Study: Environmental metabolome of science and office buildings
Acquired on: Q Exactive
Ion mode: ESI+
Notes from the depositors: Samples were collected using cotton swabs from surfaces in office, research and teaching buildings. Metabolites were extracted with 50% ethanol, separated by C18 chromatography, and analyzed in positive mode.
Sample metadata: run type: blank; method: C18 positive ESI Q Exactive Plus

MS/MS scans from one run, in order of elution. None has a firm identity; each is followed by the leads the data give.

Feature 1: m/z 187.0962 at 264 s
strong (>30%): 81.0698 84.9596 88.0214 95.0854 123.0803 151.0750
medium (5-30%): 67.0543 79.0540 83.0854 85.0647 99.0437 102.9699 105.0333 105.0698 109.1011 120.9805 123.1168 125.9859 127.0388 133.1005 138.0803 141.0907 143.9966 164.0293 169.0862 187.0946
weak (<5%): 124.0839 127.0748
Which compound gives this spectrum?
C9H15O4+; most likely C9H14O4 as [M+H]+. No structure assigned. Confidence 0.90.
Fragment ions: 187.0946: C9H15O4+ precursor; 169.0862: C9H13O3+ (H2O lost); 151.0750: C9H11O2+ (2 H2O lost); 141.0907: C8H13O2+ (CH2O2 lost); 127.0388: C6H7O3+ (C3H8O lost); 123.0803: C8H11O+ (CH2O2 + H2O lost); 109.1011: C8H13+ (CH2O4 lost); 105.0698: C8H9+ (CH6O4 lost); 105.0333: C7H5O+ (C2H10O3 lost); 99.0437: C5H7O2+ (C4H8O2 lost); 95.0854: C7H11+ (C2H4O4 lost); 85.0647: C5H9O+; 83.0854: C6H11+; 81.0698: C6H9+; 79.0540: C6H7+; 67.0543: C5H7+

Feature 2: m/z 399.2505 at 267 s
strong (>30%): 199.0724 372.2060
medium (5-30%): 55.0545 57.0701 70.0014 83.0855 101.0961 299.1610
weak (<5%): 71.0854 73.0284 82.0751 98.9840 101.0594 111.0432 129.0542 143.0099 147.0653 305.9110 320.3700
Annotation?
C18H39O7P, seen as [M+H]+; assigned to Tri(butoxyethyl)phosphate, CCCCOCCOP(=O)(OCCOCCCC)OCCOCCCC. Some main peaks are unassigned, so the spectrum may be mixed.

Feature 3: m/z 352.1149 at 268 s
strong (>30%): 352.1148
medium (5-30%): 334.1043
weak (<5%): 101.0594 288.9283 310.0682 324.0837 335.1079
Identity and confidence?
Tentative composition C18H19NNaO5+. Confidence 0.63.
Fragment ions: 352.1148: C18H19NNaO5+ precursor; 334.1043: C18H17NNaO4+ (H2O lost); 324.0837: C16H15NNaO5+ (C2H4 lost); 310.0682: C15H13NNaO5+ (C3H6 lost); 101.0594: C5H9O2+

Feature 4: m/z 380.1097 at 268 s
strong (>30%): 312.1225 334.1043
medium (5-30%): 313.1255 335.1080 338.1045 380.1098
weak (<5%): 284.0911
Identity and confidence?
C19H19NNaO6+; most likely C19H19NO6 as [M+Na]+. No structure assigned. This ion alone may not settle the call. Confidence 0.82.
Fragment ions: 380.1098: C19H19NNaO6+ precursor; 334.1043: C18H17NNaO4+ (CH2O2 lost); 312.1225: C18H18NO4+ (CHNaO2 lost); 284.0911: C16H14NO4+ (C3H5NaO2 lost)

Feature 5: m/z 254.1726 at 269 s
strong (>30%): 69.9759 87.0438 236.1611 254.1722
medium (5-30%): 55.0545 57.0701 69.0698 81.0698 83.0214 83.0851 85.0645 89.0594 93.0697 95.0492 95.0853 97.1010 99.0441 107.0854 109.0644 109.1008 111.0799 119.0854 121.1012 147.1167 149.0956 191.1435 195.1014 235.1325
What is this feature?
Tentative composition C12H25NNaO3+. This ion alone may not settle the call. Confidence 0.81.
Fragment ions: 254.1722: C12H25NNaO3+ precursor; 236.1611: C12H23NNaO2+ (H2O lost); 149.0956: C10H13O+; 147.1167: C11H15+; 121.1012: C9H13+; 119.0854: C9H11+; 111.0799: C7H11O+; 109.1008: C8H13+; 109.0644: C7H9O+; 107.0854: C8H11+; 99.0441: C5H7O2+; 97.1010: C7H13+; 95.0853: C7H11+; 95.0492: C6H7O+; 93.0697: C7H9+; 87.0438: C4H7O2+; 85.0645: C5H9O+; 83.0851: C6H11+; 81.0698: C6H9+; 69.0698: C5H9+; 57.0701: C4H9+; 55.0545: C4H7+

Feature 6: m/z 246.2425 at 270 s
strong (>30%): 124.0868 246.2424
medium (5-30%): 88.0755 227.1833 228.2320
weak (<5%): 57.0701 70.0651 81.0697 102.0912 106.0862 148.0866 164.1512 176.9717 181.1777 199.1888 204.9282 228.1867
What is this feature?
C14H32NO2+; most likely C14H28O2 as [M+NH4]+. No structure assigned.

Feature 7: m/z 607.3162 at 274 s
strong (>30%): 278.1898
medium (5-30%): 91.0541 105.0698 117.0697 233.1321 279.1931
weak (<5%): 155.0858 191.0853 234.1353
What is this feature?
Fragments with one fitting formula: 117.0697 C9H9+, 105.0698 C8H9+, 91.0541 C7H7+.

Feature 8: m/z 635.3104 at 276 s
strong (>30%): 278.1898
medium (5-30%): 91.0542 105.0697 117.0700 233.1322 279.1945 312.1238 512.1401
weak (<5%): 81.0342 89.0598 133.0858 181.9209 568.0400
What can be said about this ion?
Fragments with one fitting formula: 117.0700 C9H9+, 105.0697 C8H9+, 91.0542 C7H7+.

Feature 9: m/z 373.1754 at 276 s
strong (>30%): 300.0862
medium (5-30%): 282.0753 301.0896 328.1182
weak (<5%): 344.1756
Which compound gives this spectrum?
Neutral losses: C2H7N to 328.1182. Ranked ion formulas (unconfirmed): C20H25N2O5+ (54% of fragment height). The first would be C20H24N2O5 as [M+H]+. Under C20H25N2O5+: assigned ions: 328.1182 C18H18NO5+, 300.0862 C16H14NO5+.

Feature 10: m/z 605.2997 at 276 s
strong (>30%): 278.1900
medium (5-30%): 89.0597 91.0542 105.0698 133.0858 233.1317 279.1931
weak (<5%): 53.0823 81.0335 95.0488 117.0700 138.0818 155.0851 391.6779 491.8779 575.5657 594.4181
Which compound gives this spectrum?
Fragments with one fitting formula: 133.0858 C6H13O3+, 105.0698 C8H9+, 91.0542 C7H7+, 89.0597 C4H9O2+. Ranked ion formulas (unconfirmed): C30H45N4O7S+ (77% of fragment height).

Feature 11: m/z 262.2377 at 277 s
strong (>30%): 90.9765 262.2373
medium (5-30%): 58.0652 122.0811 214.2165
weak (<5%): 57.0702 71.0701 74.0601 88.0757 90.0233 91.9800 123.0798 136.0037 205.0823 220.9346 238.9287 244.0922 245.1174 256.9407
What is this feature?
Tentative composition C14H32NO3+. This ion alone may not settle the call.

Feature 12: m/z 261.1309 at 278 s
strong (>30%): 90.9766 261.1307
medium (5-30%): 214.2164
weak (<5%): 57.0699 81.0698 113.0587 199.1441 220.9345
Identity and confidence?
Tentative composition C10H22NaO6+. This ion alone may not settle the call.

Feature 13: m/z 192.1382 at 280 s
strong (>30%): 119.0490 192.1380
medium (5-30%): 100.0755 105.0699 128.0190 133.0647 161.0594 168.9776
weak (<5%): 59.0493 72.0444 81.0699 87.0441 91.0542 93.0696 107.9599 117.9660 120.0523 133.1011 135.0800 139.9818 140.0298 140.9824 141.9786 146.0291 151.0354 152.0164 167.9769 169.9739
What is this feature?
The ion is C12H18NO+. A better scan would help confirm this. Confidence 0.98.
Fragment ions: 192.1380: C12H18NO+ precursor; 133.1011: C10H13+ (C2H5NO lost); 133.0647: C9H9O+ (C3H9N lost); 119.0490: C8H7O+ (C4H11N lost); 105.0699: C8H9+ (C4H9NO lost); 100.0755: C5H10NO+ (C7H8 lost)

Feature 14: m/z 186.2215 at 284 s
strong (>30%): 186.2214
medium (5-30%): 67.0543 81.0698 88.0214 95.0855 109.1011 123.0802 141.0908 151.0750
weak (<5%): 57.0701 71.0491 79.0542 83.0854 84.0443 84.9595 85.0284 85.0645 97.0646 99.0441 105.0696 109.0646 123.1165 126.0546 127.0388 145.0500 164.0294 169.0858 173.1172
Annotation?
Tentative composition C12H28N+. This spectrum alone may not be enough to confirm it.

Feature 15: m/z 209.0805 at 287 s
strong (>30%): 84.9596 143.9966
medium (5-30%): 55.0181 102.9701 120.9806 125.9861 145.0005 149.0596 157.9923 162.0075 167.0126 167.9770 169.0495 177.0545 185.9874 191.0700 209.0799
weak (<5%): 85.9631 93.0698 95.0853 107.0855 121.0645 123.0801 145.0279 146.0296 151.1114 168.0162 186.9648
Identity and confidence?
The ion is C11H13O4+. A better scan would help confirm this. Some main peaks are unassigned, so the spectrum may be mixed.

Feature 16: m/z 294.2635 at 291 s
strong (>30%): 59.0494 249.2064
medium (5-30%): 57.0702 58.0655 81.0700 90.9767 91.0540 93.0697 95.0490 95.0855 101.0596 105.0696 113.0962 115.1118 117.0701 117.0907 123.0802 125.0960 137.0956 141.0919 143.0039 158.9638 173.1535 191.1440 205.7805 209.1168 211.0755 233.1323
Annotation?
Neutral losses: C2H7N to 249.2064. Fragments with one fitting formula: 93.0697 C7H9+, 91.0540 C7H7+, 81.0700 C6H9+, 59.0494 C3H7O+, 58.0655 C3H8N+, 57.0702 C4H9+.

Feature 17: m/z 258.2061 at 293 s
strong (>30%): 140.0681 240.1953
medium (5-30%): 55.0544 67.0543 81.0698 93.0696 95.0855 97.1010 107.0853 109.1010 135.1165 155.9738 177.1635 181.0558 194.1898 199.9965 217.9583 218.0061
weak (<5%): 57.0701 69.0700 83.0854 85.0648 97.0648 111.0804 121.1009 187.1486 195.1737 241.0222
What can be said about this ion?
C14H28NO3+; most likely C14H27NO3 as [M+H]+. No structure assigned. Confidence 0.77.
Fragment ions: 240.1953: C14H26NO2+ (H2O lost); 195.1737: C13H23O+ (CH5NO2 lost); 194.1898: C13H24N+ (CH2O2 + H2O lost); 187.1486: C14H19+ (H9NO3 lost); 177.1635: C13H21+ (CH7NO3 lost); 135.1165: C10H15+; 121.1009: C9H13+; 111.0804: C7H11O+; 109.1010: C8H13+; 107.0853: C8H11+; 97.1010: C7H13+; 97.0648: C6H9O+; 95.0855: C7H11+; 93.0696: C7H9+; 85.0648: C5H9O+; 83.0854: C6H11+; 81.0698: C6H9+; 69.0700: C5H9+; 67.0543: C5H7+; 57.0701: C4H9+; 55.0544: C4H7+

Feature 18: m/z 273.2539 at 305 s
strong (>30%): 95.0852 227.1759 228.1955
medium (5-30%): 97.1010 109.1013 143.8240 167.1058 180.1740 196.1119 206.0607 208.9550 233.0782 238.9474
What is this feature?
Neutral losses: C2H7N to 228.1955. Fragments with one fitting formula: 109.1013 C8H13+, 97.1010 C7H13+, 95.0852 C7H11+.

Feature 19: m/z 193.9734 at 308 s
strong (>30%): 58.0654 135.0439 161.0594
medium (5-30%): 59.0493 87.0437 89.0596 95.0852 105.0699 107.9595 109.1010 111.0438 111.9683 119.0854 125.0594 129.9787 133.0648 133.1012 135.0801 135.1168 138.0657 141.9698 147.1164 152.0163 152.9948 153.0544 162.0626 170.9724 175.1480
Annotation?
Not annotated.
